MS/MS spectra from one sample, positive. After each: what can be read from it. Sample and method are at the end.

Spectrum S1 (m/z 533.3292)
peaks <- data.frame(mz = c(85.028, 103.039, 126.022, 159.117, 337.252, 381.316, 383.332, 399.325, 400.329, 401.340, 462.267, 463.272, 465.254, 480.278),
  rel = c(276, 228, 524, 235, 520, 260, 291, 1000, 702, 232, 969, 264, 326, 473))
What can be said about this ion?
Ion formula probably C26H49N2O7S+. A better scan would help confirm this. Eluted at 4.5 min.
Assigned peaks: 85.028 C4H5O2+; 103.039 C4H7O3+; 126.022 C2H8NO3S+; 159.117 C12H15+; 383.332 C24H47OS+ (C2H2N2O6 lost); 401.340 C22H45N2O4+ (C4H4O3S lost); 462.267 C26H40NO4S+ (H9NO3 lost); 465.254 C25H39NO5S+•; 480.278 C26H42NO5S+ (2 H2O + NH3 lost)

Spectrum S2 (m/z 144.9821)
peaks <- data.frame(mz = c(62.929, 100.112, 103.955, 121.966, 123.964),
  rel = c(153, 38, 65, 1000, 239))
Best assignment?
Reads as inorganic or metal-containing ion. Eluted at 4.7 min.

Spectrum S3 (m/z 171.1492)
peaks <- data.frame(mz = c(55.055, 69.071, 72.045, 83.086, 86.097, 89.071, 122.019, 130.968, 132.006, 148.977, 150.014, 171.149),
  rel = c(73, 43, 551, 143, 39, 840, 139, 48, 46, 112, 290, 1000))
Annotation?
[M+H]+ of C9H18N2O; best candidate, uncertain: 3-Cyclohexyl-1,1-dimethylurea, CN(C)C(=O)NC1CCCCC1. Class: Organic carbonic acids and derivatives. Eluted at 4.2 min.
Chance of each structure for C9H18N2O [M+H]+: 63% 3-Cyclohexyl-1,1-dimethylurea, CN(C)C(=O)NC1CCCCC1; 37% something else
Assigned peaks: 55.055 C4H7+ (C5H12N2O lost); 69.071 C5H9+ (C4H10N2O lost); 72.045 C3H6NO+ (C6H13N lost); 83.086 C6H11+ (C3H8N2O lost); 86.097 C5H12N+ (C4H7NO lost); 89.071 C3H9N2O+ (C6H10 lost); 171.149 C9H19N2O+ (precursor)

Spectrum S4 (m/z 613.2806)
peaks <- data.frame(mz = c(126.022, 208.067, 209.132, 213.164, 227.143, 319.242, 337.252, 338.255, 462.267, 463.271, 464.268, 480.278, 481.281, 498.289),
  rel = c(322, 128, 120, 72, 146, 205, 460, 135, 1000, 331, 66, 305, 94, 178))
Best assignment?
[M+NH4]+ of C26H45NO10S2; a weak lead is 3-Sulfocholyltaurine, CC(CCC(=O)NCCS(=O)(=O)O)C1CCC2C3C(O)CC4CC(OS(=O)(=O)O)CCC4(C)C3CC(O)C12C or something close to it. Class: Steroids and steroid derivatives. Eluted at 4.1 min.
Chance of each structure for C26H45NO10S2 [M+NH4]+: 28% 3-Sulfocholyltaurine, CC(CCC(=O)NCCS(=O)(=O)O)C1CCC2C3C(O)CC4CC(OS(=O)(=O)O)CCC4(C)C3CC(O)C12C; 14% CC(CCC(=O)NCCS(=O)(=O)O)C1CCC2C3C(OS(=O)(=O)O)CC4CC(O)CCC4(C)C3CC(O)C12C; 3% CC(CCC(=O)NCCS(=O)(=O)O)C1CCC2C3C(O)CC4CC(O)CCC4(C)C3CC(OS(=O)(=O)O)C12C (in silico); 55% something else
Assigned peaks: 126.022 C2H8NO3S+; 208.067 C10H12N2OS+•; 213.164 C16H21+; 227.143 C16H19O+; 462.267 C22H40NO9+ (C4H9NOS2 lost); 480.278 C22H42NO10+ (C4H7NS2 lost); 498.289 C23H48NO6S2+ (C3HNO4 lost)

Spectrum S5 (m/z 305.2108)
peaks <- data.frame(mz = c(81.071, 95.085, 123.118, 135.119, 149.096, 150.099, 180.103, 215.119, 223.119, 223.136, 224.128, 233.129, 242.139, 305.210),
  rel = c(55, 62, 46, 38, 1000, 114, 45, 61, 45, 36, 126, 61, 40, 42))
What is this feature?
C19H29O3+; most likely C19H28O3 as [M+H]+. No structure assigned. A better scan would help confirm this. Eluted at 4.6 min.
Assigned peaks: 81.071 C6H9+; 95.085 C7H11+; 149.096 C10H13O+ (C9H16O2 lost); 305.210 C19H29O3+ (precursor)

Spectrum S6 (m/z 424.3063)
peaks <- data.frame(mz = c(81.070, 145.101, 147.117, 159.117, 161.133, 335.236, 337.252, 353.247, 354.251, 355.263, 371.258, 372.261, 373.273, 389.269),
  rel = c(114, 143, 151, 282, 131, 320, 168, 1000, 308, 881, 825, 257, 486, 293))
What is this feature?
[M+NH4]+ of C24H38O5; a weak lead is 3-alpha-7-beta-12-keto, CC(CCC(=O)O)C1CCC2C3C(O)CC4CC(O)CCC4(C)C3CC(=O)C12C or something close to it. Class: Steroids and steroid derivatives. Eluted at 4.3 min.
Chance of each structure for C24H38O5 [M+NH4]+: 16% 3-alpha-7-beta-12-keto, CC(CCC(=O)O)C1CCC2C3C(O)CC4CC(O)CCC4(C)C3CC(=O)C12C; 8% CC(CCC(=O)O)C1CCC2C3C(O)C(=O)C4CC(O)CCC4(C)C3CCC12C; 6% CC(CCC(=O)O)C1CCC2C3CCC4CC(O)CCC4(C)C3CC(=O)OC12C; 4% CC(CCC(=O)O)C1CCC2C3C(O)CC4CC(O)CCC4(C)C3C(=O)CC12C; 4% 3alpha,12beta-Dihydroxy-11-oxo-5beta-cholan-24-oic Acid, CC(CCC(=O)O)C1CCC2C3CCC4CC(O)CCC4(C)C3C(=O)C(O)C12C; 62% something else
Assigned peaks: 81.070 C6H9+; 145.101 C11H13+; 147.117 C11H15+; 159.117 C12H15+; 161.133 C12H17+; 335.236 C24H31O+ (H11NO4 lost); 353.247 C24H33O2+ (H9NO3 lost); 371.258 C24H35O3+ (2 H2O + NH3 lost); 389.269 C24H37O4+ (H2O + NH3 lost)

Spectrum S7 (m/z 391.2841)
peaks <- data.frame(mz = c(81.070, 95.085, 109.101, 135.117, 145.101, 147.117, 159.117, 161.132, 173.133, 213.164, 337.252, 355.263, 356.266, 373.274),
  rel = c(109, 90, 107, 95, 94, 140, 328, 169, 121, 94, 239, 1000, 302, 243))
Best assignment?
Likely cholic acid, CC(CCC(=O)O)C1CCC2C3C(O)CC4CC(O)CCC4(C)C3CC(O)C12C or a close isomer (C24H40O5, [M+H-H2O]+). Class: Steroids and steroid derivatives. Eluted at 4.0 min.
Chance of each structure: 35% cholic acid, CC(CCC(=O)O)C1CCC2C3C(O)CC4CC(O)CCC4(C)C3CC(O)C12C as [M+H-H2O]+; 4% CC(CCC(=O)O)C1CCC2C3CCC4CC(O)CCC4(C)C34OC4CC12C as [M+H]+; 4% 3beta-Hydroxy-11-oxo-5beta-cholan-24-oic Acid, CC(CCC(=O)O)C1CCC2C3CCC4CC(O)CCC4(C)C3C(=O)CC12C as [M+H]+; 4% CC(CCC(=O)O)C1CCC2C3C(O)CC4CC(O)CCC4(C)C3C(O)CC12C as [M+H-H2O]+; 4% 3alpha,12alpha,15alpha-Trihydroxy-5beta-cholan-24-oic Acid, CC(CCC(=O)O)C1CC(O)C2C3CCC4CC(O)CCC4(C)C3CC(O)C12C as [M+H-H2O]+; 49% something else
Assigned peaks: 81.070 C6H9+; 95.085 C7H11+; 109.101 C8H13+; 135.117 C10H15+; 145.101 C11H13+; 147.117 C11H15+; 159.117 C12H15+; 161.132 C12H17+; 173.133 C13H17+; 213.164 C16H21+ (C8H18O4 lost); 337.252 C24H33O+ (3 H2O lost); 355.263 C24H35O2+ (2 H2O lost); 373.274 C24H37O3+ (H2O lost)

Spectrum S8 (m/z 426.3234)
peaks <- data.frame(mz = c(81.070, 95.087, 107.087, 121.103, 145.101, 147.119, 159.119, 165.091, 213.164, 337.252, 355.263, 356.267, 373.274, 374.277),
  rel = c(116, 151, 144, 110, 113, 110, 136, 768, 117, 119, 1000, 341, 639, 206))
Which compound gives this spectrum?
[M+NH4]+ of C24H40O5; best candidate, uncertain: Muricholic acid, CC(CCC(=O)O)C1CCC2C3C(O)C(O)C4CC(O)CCC4(C)C3CCC12C. Class: Steroids and steroid derivatives. A better scan would help confirm this. Eluted at 3.8 min.
Chance of each structure for C24H40O5 [M+NH4]+: 68% Muricholic acid, CC(CCC(=O)O)C1CCC2C3C(O)C(O)C4CC(O)CCC4(C)C3CCC12C; 4% CC(CCC(=O)O)C1CCC2C3C(O)CC4CC(O)CCC4(C)C3C(O)CC12C; 28% something else
Assigned peaks: 81.070 C6H9+; 95.087 C7H11+; 145.101 C11H13+; 165.091 C10H13O2+; 213.164 C16H21+; 337.252 C24H33O+ (H11NO4 lost); 355.263 C24H35O2+ (H9NO3 lost); 373.274 C24H37O3+ (2 H2O + NH3 lost)

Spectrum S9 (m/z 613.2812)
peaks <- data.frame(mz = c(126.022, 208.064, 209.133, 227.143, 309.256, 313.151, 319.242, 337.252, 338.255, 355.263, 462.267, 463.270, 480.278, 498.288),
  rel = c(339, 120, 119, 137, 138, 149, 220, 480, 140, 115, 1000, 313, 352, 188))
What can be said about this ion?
[M+NH4]+ of C26H45NO10S2; a weak lead is 3-Sulfocholyltaurine, CC(CCC(=O)NCCS(=O)(=O)O)C1CCC2C3C(O)CC4CC(OS(=O)(=O)O)CCC4(C)C3CC(O)C12C or something close to it. Class: Steroids and steroid derivatives. Eluted at 4.8 min.
Chance of each structure for C26H45NO10S2 [M+NH4]+: 28% 3-Sulfocholyltaurine, CC(CCC(=O)NCCS(=O)(=O)O)C1CCC2C3C(O)CC4CC(OS(=O)(=O)O)CCC4(C)C3CC(O)C12C; 14% CC(CCC(=O)NCCS(=O)(=O)O)C1CCC2C3C(OS(=O)(=O)O)CC4CC(O)CCC4(C)C3CC(O)C12C; 3% CC(CCC(=O)NCCS(=O)(=O)O)C1CCC2C3C(O)CC4CC(O)CCC4(C)C3CC(OS(=O)(=O)O)C12C (in silico); 55% something else
Assigned peaks: 126.022 C2H8NO3S+; 208.064 C7H14NO4S+; 227.143 C16H19O+; 309.256 C23H33+; 355.263 C24H35O2+; 462.267 C22H40NO9+ (C4H9NOS2 lost); 480.278 C22H42NO10+ (C4H7NS2 lost)

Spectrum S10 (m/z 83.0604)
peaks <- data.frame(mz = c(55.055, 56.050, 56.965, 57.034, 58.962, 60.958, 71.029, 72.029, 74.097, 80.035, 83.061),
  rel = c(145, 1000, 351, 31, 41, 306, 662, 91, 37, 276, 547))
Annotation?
Composition C4H7N2+; not identified further. A better scan would help confirm this. Eluted at 4.4 min.

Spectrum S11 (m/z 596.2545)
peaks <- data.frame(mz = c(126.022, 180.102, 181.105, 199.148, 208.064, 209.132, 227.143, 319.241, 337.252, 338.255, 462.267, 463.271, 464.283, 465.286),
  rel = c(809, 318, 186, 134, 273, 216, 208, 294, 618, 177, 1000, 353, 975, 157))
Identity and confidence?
[M+H]+ of C26H45NO10S2; a weak lead is 3-Sulfocholyltaurine, CC(CCC(=O)NCCS(=O)(=O)O)C1CCC2C3C(O)CC4CC(OS(=O)(=O)O)CCC4(C)C3CC(O)C12C or something close to it. Class: Steroids and steroid derivatives. Eluted at 4.5 min.
Chance of each structure for C26H45NO10S2 [M+H]+: 18% 3-Sulfocholyltaurine, CC(CCC(=O)NCCS(=O)(=O)O)C1CCC2C3C(O)CC4CC(OS(=O)(=O)O)CCC4(C)C3CC(O)C12C; 9% CC(CCC(=O)NCCS(=O)(=O)O)C1CCC2C3C(OS(=O)(=O)O)CC4CC(O)CCC4(C)C3CC(O)C12C; 5% CC(CCC(=O)NCCS(=O)(=O)O)C1CCC2C3C(OS(=O)(=O)O)C(O)C4CC(O)CCC4(C)C3CCC12C; 68% something else
Assigned peaks: 126.022 C2H8NO3S+; 180.102 C10H14NO2+; 181.105 C11H17S+; 199.148 C15H19+; 208.064 C7H14NO4S+; 209.132 C16H17+; 227.143 C16H19O+; 319.241 C24H31+; 337.252 C24H33O+; 462.267 C22H40NO9+ (C4H6OS2 lost); 464.283 C22H42NO9+ (C4H4OS2 lost)

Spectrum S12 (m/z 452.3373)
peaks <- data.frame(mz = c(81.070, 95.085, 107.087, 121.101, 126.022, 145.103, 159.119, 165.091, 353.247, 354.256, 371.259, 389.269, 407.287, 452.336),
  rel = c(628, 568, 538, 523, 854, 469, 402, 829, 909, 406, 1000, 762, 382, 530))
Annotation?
Composition C26H46NO5+; not identified further. A better scan would help confirm this. Eluted at 4.1 min.
Assigned peaks: 81.070 C6H9+; 95.085 C7H11+; 121.101 C9H13+; 165.091 C10H13O2+; 353.247 C24H33O2+ (C2H13NO3 lost); 354.256 C24H34O2+•; 371.259 C24H35O3+ (C2H11NO2 lost); 389.269 C24H37O4+ (C2H9NO lost); 452.336 C26H46NO5+ (precursor)

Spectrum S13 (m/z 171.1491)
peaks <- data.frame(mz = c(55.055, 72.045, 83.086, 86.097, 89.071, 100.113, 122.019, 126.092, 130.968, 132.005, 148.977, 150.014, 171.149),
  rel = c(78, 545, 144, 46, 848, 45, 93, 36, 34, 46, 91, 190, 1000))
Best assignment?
[M+H]+ of C9H18N2O; best candidate, uncertain: 3-Cyclohexyl-1,1-dimethylurea, CN(C)C(=O)NC1CCCCC1. Class: Organic carbonic acids and derivatives. Eluted at 4.8 min.
Chance of each structure for C9H18N2O [M+H]+: 63% 3-Cyclohexyl-1,1-dimethylurea, CN(C)C(=O)NC1CCCCC1; 37% something else
Assigned peaks: 55.055 C4H7+ (C5H12N2O lost); 72.045 C3H6NO+ (C6H13N lost); 83.086 C6H11+ (C3H8N2O lost); 86.097 C5H12N+ (C4H7NO lost); 89.071 C3H9N2O+ (C6H10 lost); 100.113 C6H14N+ (C3H5NO lost); 126.092 C7H12NO+ (C2H7N lost); 171.149 C9H19N2O+ (precursor)

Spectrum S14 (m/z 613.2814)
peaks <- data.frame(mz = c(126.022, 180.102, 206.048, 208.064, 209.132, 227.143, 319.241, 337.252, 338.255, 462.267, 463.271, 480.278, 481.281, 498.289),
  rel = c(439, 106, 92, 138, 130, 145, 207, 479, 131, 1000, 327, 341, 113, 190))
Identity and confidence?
[M+NH4]+ of C26H45NO10S2; a weak lead is 3-Sulfocholyltaurine, CC(CCC(=O)NCCS(=O)(=O)O)C1CCC2C3C(O)CC4CC(OS(=O)(=O)O)CCC4(C)C3CC(O)C12C or something close to it. Class: Steroids and steroid derivatives. Eluted at 3.8 min.
Chance of each structure for C26H45NO10S2 [M+NH4]+: 28% 3-Sulfocholyltaurine, CC(CCC(=O)NCCS(=O)(=O)O)C1CCC2C3C(O)CC4CC(OS(=O)(=O)O)CCC4(C)C3CC(O)C12C; 14% CC(CCC(=O)NCCS(=O)(=O)O)C1CCC2C3C(OS(=O)(=O)O)CC4CC(O)CCC4(C)C3CC(O)C12C; 3% CC(CCC(=O)NCCS(=O)(=O)O)C1CCC2C3C(O)CC4CC(O)CCC4(C)C3CC(OS(=O)(=O)O)C12C (in silico); 55% something else
Assigned peaks: 126.022 C2H8NO3S+; 180.102 C10H14NO2+; 206.048 C7H12NO4S+; 208.064 C7H14NO4S+; 227.143 C16H19O+; 462.267 C22H40NO9+ (C4H9NOS2 lost); 498.289 C23H48NO6S2+ (C3HNO4 lost)

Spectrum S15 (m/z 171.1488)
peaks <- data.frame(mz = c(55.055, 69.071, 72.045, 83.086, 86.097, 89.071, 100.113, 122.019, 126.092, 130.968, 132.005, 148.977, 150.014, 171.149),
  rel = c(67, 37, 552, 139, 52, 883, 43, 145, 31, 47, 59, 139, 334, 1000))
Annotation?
[M+H]+ of C9H18N2O; best candidate, uncertain: 3-Cyclohexyl-1,1-dimethylurea, CN(C)C(=O)NC1CCCCC1. Class: Organic carbonic acids and derivatives. Eluted at 4.6 min.
Chance of each structure for C9H18N2O [M+H]+: 63% 3-Cyclohexyl-1,1-dimethylurea, CN(C)C(=O)NC1CCCCC1; 37% something else
Assigned peaks: 55.055 C4H7+ (C5H12N2O lost); 69.071 C5H9+ (C4H10N2O lost); 72.045 C3H6NO+ (C6H13N lost); 83.086 C6H11+ (C3H8N2O lost); 86.097 C5H12N+ (C4H7NO lost); 89.071 C3H9N2O+ (C6H10 lost); 100.113 C6H14N+ (C3H5NO lost); 171.149 C9H19N2O+ (precursor)

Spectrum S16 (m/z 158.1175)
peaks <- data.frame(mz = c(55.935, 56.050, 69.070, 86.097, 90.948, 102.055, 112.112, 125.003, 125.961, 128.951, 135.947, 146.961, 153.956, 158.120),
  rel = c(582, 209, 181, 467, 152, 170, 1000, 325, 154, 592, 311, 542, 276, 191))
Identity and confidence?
C8H16NO2+; most likely C8H15NO2 as [M+H]+. No structure assigned. Much of the strong signal is not assigned to this ion. Eluted at 4.5 min.

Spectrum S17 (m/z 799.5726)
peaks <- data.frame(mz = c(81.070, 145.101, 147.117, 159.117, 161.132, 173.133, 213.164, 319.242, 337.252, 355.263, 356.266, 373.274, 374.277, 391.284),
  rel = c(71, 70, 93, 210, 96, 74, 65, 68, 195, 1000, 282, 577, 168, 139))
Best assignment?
Ion formula probably C48H79O9+. This ion alone may not settle the call. Eluted at 4.1 min.
Assigned peaks: 81.070 C6H9+; 145.101 C11H13+; 147.117 C11H15+; 159.117 C12H15+; 161.132 C12H17+; 173.133 C13H17+; 213.164 C16H21+; 319.242 C24H31+; 337.252 C24H33O+; 355.263 C24H35O2+; 373.274 C24H37O3+; 391.284 C24H39O4+

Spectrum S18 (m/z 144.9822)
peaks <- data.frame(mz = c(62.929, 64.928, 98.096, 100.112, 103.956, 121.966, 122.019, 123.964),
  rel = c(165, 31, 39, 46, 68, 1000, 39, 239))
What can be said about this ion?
Reads as inorganic or metal-containing ion. Eluted at 4.0 min.

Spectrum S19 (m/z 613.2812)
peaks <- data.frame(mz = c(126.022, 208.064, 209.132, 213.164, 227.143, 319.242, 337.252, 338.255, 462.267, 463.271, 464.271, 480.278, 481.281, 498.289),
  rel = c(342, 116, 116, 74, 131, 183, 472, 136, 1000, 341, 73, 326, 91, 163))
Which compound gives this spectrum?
[M+NH4]+ of C26H45NO10S2; a weak lead is 3-Sulfocholyltaurine, CC(CCC(=O)NCCS(=O)(=O)O)C1CCC2C3C(O)CC4CC(OS(=O)(=O)O)CCC4(C)C3CC(O)C12C or something close to it. Class: Steroids and steroid derivatives. Eluted at 4.0 min.
Chance of each structure for C26H45NO10S2 [M+NH4]+: 28% 3-Sulfocholyltaurine, CC(CCC(=O)NCCS(=O)(=O)O)C1CCC2C3C(O)CC4CC(OS(=O)(=O)O)CCC4(C)C3CC(O)C12C; 14% CC(CCC(=O)NCCS(=O)(=O)O)C1CCC2C3C(OS(=O)(=O)O)CC4CC(O)CCC4(C)C3CC(O)C12C; 3% CC(CCC(=O)NCCS(=O)(=O)O)C1CCC2C3C(O)CC4CC(O)CCC4(C)C3CC(OS(=O)(=O)O)C12C (in silico); 55% something else
Assigned peaks: 126.022 C2H8NO3S+; 208.064 C7H14NO4S+; 213.164 C16H21+; 227.143 C16H19O+; 498.289 C23H48NO6S2+ (C3HNO4 lost)

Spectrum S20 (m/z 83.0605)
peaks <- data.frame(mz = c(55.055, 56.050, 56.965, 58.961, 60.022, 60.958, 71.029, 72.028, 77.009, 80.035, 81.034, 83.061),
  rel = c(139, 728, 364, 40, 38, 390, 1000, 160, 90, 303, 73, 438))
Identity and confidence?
Composition C4H7N2+; not identified further. A better scan would help confirm this. Much of the strong signal is not assigned to this ion. Eluted at 3.7 min.

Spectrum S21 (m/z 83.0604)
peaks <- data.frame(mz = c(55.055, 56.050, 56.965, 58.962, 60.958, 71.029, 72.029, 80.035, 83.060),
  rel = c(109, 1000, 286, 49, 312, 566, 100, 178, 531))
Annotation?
Composition C4H7N2+; not identified further. A better scan would help confirm this. Eluted at 4.2 min.

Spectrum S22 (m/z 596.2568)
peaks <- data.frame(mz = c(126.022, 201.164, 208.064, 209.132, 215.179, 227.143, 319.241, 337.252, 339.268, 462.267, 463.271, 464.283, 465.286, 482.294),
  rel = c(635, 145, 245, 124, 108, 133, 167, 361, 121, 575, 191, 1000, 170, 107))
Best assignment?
[M+H]+ of C26H45NO10S2; a weak lead is 3-Sulfocholyltaurine, CC(CCC(=O)NCCS(=O)(=O)O)C1CCC2C3C(O)CC4CC(OS(=O)(=O)O)CCC4(C)C3CC(O)C12C or something close to it. Class: Steroids and steroid derivatives. Eluted at 4.2 min.
Chance of each structure for C26H45NO10S2 [M+H]+: 17% 3-Sulfocholyltaurine, CC(CCC(=O)NCCS(=O)(=O)O)C1CCC2C3C(O)CC4CC(OS(=O)(=O)O)CCC4(C)C3CC(O)C12C; 9% CC(CCC(=O)NCCS(=O)(=O)O)C1CCC2C3C(OS(=O)(=O)O)CC4CC(O)CCC4(C)C3CC(O)C12C; 5% CC(CCC(=O)NCCS(=O)(=O)O)C1CCC2C3C(OS(=O)(=O)O)C(O)C4CC(O)CCC4(C)C3CCC12C; 69% something else
Assigned peaks: 126.022 C2H8NO3S+; 201.164 C15H21+; 208.064 C7H14NO4S+; 209.132 C16H17+; 215.179 C16H23+; 227.143 C16H19O+; 319.241 C24H31+; 337.252 C24H33O+; 339.268 C24H35O+; 462.267 C22H40NO9+ (C4H6OS2 lost); 464.283 C22H42NO9+ (C4H4OS2 lost); 482.294 C22H44NO10+ (C4H2S2 lost)

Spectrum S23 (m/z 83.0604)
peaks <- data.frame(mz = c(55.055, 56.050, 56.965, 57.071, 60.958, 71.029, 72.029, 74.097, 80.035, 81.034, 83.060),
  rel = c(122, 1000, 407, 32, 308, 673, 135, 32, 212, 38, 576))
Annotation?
Composition C4H7N2+; not identified further. A better scan would help confirm this. Much of the strong signal is not assigned to this ion. Eluted at 4.7 min.

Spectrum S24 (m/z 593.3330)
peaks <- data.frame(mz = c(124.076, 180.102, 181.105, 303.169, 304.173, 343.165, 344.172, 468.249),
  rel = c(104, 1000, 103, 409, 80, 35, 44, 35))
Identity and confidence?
[M+H]+ of C33H44N4O6; best candidate, uncertain: Urobilinogen, CCC1=C(C)C(Cc2[nH]c(Cc3[nH]c(CC4NC(=O)C(C)=C4CC)c(C)c3CCC(=O)O)c(CCC(=O)O)c2C)NC1=O. Class: Tetrapyrroles and derivatives. Eluted at 4.5 min.
Chance of each structure for C33H44N4O6 [M+H]+: 65% Urobilinogen, CCC1=C(C)C(Cc2[nH]c(Cc3[nH]c(CC4NC(=O)C(C)=C4CC)c(C)c3CCC(=O)O)c(CCC(=O)O)c2C)NC1=O; 6% CCC1=C(C)C(Cc2[nH]c(Cc3[nH]c(CC4NC(=O)C(CC)=C4C)c(C)c3CCC(=O)O)c(CCC(=O)O)c2C)NC1=O; 29% something else
Assigned peaks: 124.076 C7H10NO+; 180.102 C10H14NO2+; 303.169 C17H23N2O3+

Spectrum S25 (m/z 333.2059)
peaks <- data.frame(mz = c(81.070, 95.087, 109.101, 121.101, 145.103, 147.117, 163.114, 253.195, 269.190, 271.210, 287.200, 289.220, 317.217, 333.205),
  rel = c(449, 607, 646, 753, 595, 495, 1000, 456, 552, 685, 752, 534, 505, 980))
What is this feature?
C20H29O4+; most likely C20H28O4 as [M+H]+. No structure assigned. Class: Prenol lipids. Eluted at 4.5 min.
Assigned peaks: 81.070 C6H9+; 95.087 C7H11+; 109.101 C8H13+; 121.101 C9H13+; 147.117 C11H15+ (C9H14O4 lost); 253.195 C19H25+ (CH4O4 lost); 269.190 C19H25O+ (CH2O2 + H2O lost); 287.200 C19H27O2+ (CH2O2 lost); 333.205 C20H29O4+ (precursor)

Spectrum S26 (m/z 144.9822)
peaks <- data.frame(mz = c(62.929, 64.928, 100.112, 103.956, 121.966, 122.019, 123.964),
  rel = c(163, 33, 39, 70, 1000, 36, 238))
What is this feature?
Reads as inorganic or metal-containing ion. Eluted at 4.5 min.

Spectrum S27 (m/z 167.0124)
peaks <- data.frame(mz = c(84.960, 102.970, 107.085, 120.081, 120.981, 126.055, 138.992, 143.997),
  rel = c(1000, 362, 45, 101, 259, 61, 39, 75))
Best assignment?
Likely calcium adduct ion: CaC5H7N2O2+. A better scan would help confirm this. Eluted at 4.7 min.

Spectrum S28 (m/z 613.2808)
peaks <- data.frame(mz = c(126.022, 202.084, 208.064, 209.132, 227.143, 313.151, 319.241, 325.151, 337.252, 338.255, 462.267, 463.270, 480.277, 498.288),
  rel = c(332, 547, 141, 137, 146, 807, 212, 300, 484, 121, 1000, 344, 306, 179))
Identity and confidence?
[M+NH4]+ of C26H45NO10S2; a weak lead is 3-Sulfocholyltaurine, CC(CCC(=O)NCCS(=O)(=O)O)C1CCC2C3C(O)CC4CC(OS(=O)(=O)O)CCC4(C)C3CC(O)C12C or something close to it. Class: Steroids and steroid derivatives. Eluted at 4.6 min.
Chance of each structure for C26H45NO10S2 [M+NH4]+: 16% 3-Sulfocholyltaurine, CC(CCC(=O)NCCS(=O)(=O)O)C1CCC2C3C(O)CC4CC(OS(=O)(=O)O)CCC4(C)C3CC(O)C12C; 4% CC(CCC(=O)NCCS(=O)(=O)O)C1CCC2C3C(OS(=O)(=O)O)CC4CC(O)CCC4(C)C3CC(O)C12C; 80% something else
Assigned peaks: 126.022 C2H8NO3S+; 208.064 C7H14NO4S+; 227.143 C16H19O+; 462.267 C22H40NO9+ (C4H9NOS2 lost); 480.277 C22H42NO10+ (C4H7NS2 lost)

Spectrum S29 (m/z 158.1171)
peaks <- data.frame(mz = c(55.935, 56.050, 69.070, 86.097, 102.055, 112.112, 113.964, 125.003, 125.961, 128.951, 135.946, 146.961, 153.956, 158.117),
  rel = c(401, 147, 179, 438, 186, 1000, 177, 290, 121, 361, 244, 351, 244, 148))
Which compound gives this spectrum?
C8H16NO2+; most likely C8H15NO2 as [M+H]+. No structure assigned. Much of the strong signal is not assigned to this ion. Eluted at 4.3 min.

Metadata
Organism or sample type: Mus musculus
Mass spectrometer: Q-Exactive
Preparation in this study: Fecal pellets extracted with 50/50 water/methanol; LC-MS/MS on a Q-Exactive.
Sample metadata: genotype: LDLR knockout; dose: 8 weeks; extract: 50/50 water/methanol; time: collection 8; material: feces; cage: 1; treatment: intermittent hypoxia (IHH); setting: In chamber; latitude and longitude as deposited: 32.84 N, 117.26 W; medium: high-fat diet
Project: Mouse Fecal Metabolites
